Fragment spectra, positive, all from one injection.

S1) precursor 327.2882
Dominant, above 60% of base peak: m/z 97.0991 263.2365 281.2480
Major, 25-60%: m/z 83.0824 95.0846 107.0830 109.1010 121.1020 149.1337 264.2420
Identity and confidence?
The ion is C20H39O3+. Another ion of the same compound would help confirm this. Retention 437 s.

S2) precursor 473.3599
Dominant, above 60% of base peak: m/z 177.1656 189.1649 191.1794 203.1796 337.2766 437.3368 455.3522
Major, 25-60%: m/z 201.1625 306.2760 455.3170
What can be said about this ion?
The ion is C30H49O4+. Retention 405 s.

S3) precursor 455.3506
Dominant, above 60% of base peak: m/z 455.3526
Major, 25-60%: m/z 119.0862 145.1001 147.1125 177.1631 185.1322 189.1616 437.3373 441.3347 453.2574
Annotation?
The ion is C30H47O3+. Retention 412 s.

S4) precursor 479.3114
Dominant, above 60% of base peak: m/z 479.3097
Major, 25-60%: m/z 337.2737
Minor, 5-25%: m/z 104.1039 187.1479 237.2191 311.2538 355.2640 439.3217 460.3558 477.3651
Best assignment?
Best ion formula, uncertain: C29H44NaO4+. Another ion of the same compound would help confirm this. Retention 418 s.

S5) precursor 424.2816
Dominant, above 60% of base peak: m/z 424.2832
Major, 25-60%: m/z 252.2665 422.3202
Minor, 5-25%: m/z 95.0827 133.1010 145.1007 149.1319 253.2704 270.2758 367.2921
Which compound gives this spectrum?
Small ions: 149.1319 C11H17+, 145.1007 C11H13+, 133.1010 C10H13+. Retention 414 s.

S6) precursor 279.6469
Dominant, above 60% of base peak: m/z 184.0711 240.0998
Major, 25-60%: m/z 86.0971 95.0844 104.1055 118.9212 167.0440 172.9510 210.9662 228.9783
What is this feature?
Unknown. Retention 420 s.

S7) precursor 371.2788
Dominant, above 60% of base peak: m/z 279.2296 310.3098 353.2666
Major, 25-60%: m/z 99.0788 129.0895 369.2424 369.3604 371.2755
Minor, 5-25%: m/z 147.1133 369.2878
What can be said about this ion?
Best ion formula, uncertain: C21H39O5+. Much of the strong signal is not assigned to this ion. Retention 441 s.

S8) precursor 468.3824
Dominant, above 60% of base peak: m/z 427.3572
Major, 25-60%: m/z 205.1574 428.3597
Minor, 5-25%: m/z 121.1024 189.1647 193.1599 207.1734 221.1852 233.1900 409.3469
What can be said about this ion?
Ranked ion formulas (unconfirmed): C31H50NO2+ 0.76. The first would be C31H49NO2 as [M+H]+. Under C31H50NO2+: assigned ions: 427.3572 C29H47O2+, 409.3469 C29H45O+, 233.1900 C16H25O+, 207.1734 C14H23O+, 205.1574 C14H21O+. Retention 440 s.

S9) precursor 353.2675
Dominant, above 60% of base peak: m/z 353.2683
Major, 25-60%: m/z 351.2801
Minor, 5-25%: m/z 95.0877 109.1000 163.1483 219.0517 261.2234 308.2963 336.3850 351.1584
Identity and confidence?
Best ion formula, uncertain: C21H37O4+. Retention 440 s.

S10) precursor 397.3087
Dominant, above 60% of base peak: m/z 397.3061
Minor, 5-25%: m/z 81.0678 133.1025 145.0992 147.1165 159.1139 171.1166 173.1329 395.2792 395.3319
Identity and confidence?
The ion is C27H41O2+. This scan alone may not settle the call. Retention 414 s.

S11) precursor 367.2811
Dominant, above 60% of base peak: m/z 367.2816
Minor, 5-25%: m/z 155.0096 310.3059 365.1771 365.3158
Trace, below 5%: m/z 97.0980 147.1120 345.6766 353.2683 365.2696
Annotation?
The ion is C20H40NaO4+. Another ion of the same compound would help confirm this. Retention 439 s.

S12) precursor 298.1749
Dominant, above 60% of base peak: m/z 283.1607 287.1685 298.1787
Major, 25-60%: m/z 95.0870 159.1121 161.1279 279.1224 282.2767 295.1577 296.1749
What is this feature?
Not annotated. Retention 418 s.

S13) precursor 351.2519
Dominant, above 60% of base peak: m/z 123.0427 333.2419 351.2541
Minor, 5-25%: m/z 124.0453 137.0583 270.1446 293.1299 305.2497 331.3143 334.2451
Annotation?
Losses from the precursor: H2O to 333.2419. Ranked ion formulas (unconfirmed): C21H35O4+ 0.97. The first would be C21H34O4 as [M+H]+. Under C21H35O4+: main product ions: 333.2419 C21H33O3+, 137.0583 C8H9O2+, 123.0427 C7H7O2+. Retention 436 s.

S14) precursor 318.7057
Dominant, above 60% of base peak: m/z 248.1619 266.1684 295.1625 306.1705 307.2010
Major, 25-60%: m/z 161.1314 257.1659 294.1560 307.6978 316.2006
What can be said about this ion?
Not annotated. Retention 420 s.

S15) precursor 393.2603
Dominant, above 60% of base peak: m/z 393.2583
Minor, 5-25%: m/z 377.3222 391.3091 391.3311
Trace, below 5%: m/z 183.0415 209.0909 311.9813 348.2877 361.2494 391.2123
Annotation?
Best ion formula, uncertain: C21H38NaO5+. Another ion of the same compound would help confirm this. Retention 435 s.

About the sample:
Organism or sample type: Mus musculus
MS platform: Bruker impact HD (Q-TOF)
Preparation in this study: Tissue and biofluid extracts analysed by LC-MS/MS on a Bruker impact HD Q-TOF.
Material: feces
Time: embryonic day 17.5
Treatment: poly(I:C) (maternal immune stimulation)
Dataset: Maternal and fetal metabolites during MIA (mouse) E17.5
Keywords: Microbiome, pregnancy, fetomaternal
Repository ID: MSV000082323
